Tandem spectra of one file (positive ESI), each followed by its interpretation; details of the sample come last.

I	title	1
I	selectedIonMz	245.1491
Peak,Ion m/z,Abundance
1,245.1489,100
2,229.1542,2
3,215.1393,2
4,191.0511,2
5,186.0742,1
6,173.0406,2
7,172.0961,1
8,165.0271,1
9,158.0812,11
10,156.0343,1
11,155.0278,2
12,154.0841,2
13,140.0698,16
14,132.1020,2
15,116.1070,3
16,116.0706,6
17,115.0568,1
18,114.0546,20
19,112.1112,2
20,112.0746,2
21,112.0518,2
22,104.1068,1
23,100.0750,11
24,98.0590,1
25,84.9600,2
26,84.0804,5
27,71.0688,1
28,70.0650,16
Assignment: Losses from the precursor: C5H7NO3 to 116.1070. Main product ions: 140.0698 C7H10NO2+, 114.0546 C5H8NO2+. C11H21N2O4+; most likely C11H21N2O4 as [M]+. No structure assigned. Likely class: Carboxylic acids and derivatives. (p = 0.90). Observed at 16 s.
Chance of each structure for C11H21N2O4 [M]+: C[N+](C)(C)C(CO)C(=O)N1CCCC1C(=O)O (in silico) 0.18 | something else 0.82

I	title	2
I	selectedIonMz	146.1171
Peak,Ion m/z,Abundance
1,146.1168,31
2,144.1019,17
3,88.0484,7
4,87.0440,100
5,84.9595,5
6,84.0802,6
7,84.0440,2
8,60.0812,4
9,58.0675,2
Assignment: Losses from the precursor: C3H9N to 87.0440. Peaks explained: 87.0440 C4H7O2+, 84.0802 C5H10N+. Tentatively Acetylcholine, CC(=O)OCC[N+](C)(C)C (C7H16NO2, [M]+). (p = 0.57). Observed at 17 s.
Chance of each structure for C7H16NO2 [M]+: Acetylcholine, CC(=O)OCC[N+](C)(C)C 0.57 | Deoxycarnitine, C[N+](C)(C)CCCC(=O)O 0.09 | something else 0.34

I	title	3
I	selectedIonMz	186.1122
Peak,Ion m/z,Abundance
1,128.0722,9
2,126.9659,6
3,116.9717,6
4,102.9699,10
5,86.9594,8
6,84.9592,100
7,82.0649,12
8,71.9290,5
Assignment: C9H16NO3+; most likely C9H15NO3 as [M+H]+. No structure assigned. Some main peaks are unassigned, so the spectrum may be mixed. Observed at 47 s.

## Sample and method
Sample origin: Acinonyx jubatus
Acquired on: maXis
Preparation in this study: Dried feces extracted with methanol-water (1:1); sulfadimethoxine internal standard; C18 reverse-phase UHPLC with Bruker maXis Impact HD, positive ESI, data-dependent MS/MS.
Method: C18 positive ESI maXis
Time: Pre-transition
Health: healthy
Material: feces
Treatment: diet change to new meat diet
Study: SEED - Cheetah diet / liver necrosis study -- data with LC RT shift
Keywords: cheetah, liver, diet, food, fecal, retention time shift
